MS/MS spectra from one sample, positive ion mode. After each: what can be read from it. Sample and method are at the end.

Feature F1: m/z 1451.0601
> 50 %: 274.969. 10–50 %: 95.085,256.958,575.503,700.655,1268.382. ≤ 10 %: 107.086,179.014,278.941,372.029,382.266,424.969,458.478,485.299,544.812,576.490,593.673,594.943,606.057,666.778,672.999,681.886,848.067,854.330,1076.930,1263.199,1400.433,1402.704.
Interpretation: By mass alone: 107.086 C8H11+, 95.085 C7H11+. RT = 67.5 min

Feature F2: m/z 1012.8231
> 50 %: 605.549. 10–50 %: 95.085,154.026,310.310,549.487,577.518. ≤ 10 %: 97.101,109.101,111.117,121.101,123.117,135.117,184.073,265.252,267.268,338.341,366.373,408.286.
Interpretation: By mass alone: 109.101 C8H13+, 95.085 C7H11+. RT = 67.8 min

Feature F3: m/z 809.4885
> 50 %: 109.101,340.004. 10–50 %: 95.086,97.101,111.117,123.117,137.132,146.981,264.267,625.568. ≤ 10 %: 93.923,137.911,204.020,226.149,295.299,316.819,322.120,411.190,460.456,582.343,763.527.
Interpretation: By mass alone: 137.132 C10H17+, 123.117 C9H15+, 111.117 C8H15+, 109.101 C8H13+, 97.101 C7H13+, 95.086 C7H11+. RT = 67.7 min

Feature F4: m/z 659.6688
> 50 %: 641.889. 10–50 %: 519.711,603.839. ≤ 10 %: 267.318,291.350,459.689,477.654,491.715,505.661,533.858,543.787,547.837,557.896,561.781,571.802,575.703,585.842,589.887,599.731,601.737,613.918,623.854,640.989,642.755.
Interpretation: Likely inorganic or metal-containing ion. Estimated probability 0.65. RT = 68.0 min

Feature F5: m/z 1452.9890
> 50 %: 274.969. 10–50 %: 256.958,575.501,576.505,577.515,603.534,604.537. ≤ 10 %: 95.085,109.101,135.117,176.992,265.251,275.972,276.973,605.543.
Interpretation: Tentatively the lipid CL 70:4 (C79H146O17P2, [M+Na]+). The selected precursor is its M+1 isotope peak. Estimated probability 0.50. RT = 68.1 min

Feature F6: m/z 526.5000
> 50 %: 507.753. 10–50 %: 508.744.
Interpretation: Likely inorganic or metal-containing ion. A better scan would help confirm this. Estimated probability 0.78. RT = 68.2 min

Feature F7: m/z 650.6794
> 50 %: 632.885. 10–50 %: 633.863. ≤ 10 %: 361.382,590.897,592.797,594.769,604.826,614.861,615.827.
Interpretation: Likely inorganic or metal-containing ion. Estimated probability 0.65. RT = 68.2 min

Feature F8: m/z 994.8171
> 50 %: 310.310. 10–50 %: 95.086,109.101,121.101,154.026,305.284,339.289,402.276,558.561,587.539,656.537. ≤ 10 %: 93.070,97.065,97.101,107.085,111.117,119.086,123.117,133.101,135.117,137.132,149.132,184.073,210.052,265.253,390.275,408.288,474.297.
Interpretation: Likely formula C59H112NO8P ([M+H]+, ion C59H113NO8P+). Estimated probability 0.77. RT = 67.5 min.
Peak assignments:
  93.070: C7H9+
  95.086: C7H11+
  97.065: C6H9O+
  97.101: C7H13+
  107.085: C8H11+
  109.101: C8H13+
  119.086: C9H11+
  121.101: C9H13+
  123.117: C9H15+
  133.101: C10H13+
  135.117: C10H15+
  149.132: C11H17+
  154.026: C3H9NO4P+
  184.073: C5H15NO4P+
  210.052: C6H13NO5P+
  265.253: C18H33O+
  305.284: C21H37O+
  310.310: C20H40NO+
  339.289: C21H39O3+
  558.561: C38H72NO+
  587.539: C39H71O3+
  656.537: C38H75NO5P+
Ranked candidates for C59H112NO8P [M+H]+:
  CCCCCCC=CCCCCCCCCCC(=O)OC(COC=CCCCCCCC=CCCCCCCCC)COP(=O)(O)OCCNC(=O)CCCCCCCCCCCCCCCCC: 0.30
  not listed: 0.70

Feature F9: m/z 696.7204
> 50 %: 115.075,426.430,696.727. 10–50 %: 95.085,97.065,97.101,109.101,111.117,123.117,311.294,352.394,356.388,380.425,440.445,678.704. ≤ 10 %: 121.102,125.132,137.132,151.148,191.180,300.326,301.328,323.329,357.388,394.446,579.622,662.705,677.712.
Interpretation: Candidate ion formulas, none certain: C45H94NO3+ (score 0.58, explains 83%). If C45H94NO3+: fragment formulas: 440.445 C28H58NO2+, 426.430 C27H56NO2+, 380.425 C26H54N+, 356.388 C23H50NO+, 352.394 C24H50N+, 323.329 C22H43O+, 311.294 C20H39O2+, 300.326 C19H42NO+, 191.180 C14H23+, 151.148 C11H19+, 137.132 C10H17+, 125.132 C9H17+, 123.117 C9H15+, 121.102 C9H13+, 115.075 C6H11O2+, 111.117 C8H15+, 109.101 C8H13+, 97.101 C7H13+, 97.065 C6H9O+, 95.085 C7H11+. RT = 68.2 min

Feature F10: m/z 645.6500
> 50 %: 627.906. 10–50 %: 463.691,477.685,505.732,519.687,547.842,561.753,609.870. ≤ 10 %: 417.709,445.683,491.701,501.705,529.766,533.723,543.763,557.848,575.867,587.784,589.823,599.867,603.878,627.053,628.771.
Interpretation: Likely inorganic or metal-containing ion. Estimated probability 0.65. RT = 67.6 min

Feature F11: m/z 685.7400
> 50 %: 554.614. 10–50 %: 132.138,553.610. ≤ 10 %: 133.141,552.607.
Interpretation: Likely inorganic or metal-containing ion. A better scan would help confirm this. Estimated probability 0.78. RT = 67.9 min

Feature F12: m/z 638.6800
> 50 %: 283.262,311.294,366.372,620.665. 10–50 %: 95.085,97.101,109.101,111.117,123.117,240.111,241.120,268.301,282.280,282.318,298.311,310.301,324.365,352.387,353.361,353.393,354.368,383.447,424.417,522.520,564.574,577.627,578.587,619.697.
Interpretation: Ion formula probably C42H88NO2+. RT = 67.3 min

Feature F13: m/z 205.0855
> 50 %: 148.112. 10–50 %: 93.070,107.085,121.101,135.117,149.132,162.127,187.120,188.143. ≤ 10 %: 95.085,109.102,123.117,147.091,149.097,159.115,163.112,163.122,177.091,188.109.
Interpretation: Ion formula probably C12H13O3+. A better scan would help confirm this. RT = 67.6 min

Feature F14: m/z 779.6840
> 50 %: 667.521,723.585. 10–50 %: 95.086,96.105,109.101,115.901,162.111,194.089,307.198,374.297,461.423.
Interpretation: By mass alone: 109.101 C8H13+, 95.086 C7H11+. RT = 67.9 min

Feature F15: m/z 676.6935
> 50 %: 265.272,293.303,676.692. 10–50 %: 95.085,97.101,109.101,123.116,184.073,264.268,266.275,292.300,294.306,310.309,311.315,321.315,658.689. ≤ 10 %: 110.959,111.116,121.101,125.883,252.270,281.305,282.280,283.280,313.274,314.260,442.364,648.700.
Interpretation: Losses from the precursor: CO to 648.700. By mass alone: 123.116 C9H15+, 121.101 C9H13+, 111.116 C8H15+, 109.101 C8H13+, 97.101 C7H13+, 95.085 C7H11+. RT = 68.1 min

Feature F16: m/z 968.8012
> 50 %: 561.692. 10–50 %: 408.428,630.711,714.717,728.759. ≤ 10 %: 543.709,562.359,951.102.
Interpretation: Ion formula probably C57H111NO8P+. A better scan would help confirm this. RT = 67.4 min

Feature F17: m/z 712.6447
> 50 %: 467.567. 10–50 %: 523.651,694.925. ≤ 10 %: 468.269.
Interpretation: Ion formula C43H86NO6+; adduct and structure open. A better scan would help confirm this. RT = 67.6 min

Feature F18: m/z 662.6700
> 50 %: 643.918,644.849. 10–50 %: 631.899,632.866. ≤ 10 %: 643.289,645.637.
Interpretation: Likely inorganic or metal-containing ion. Estimated probability 0.65. RT = 67.4 min

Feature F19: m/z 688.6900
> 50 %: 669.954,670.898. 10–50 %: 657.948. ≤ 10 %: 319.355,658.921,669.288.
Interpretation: Likely inorganic or metal-containing ion. Estimated probability 0.65. RT = 67.4 min

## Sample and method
Source: Homo sapiens
Acquired on: LTQ Orbitrap Velos
Treatment: icMERS-CoV infection
Method: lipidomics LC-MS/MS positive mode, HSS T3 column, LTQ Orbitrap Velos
Material: primary human airway epithelial cells
Time: 0 h
Project: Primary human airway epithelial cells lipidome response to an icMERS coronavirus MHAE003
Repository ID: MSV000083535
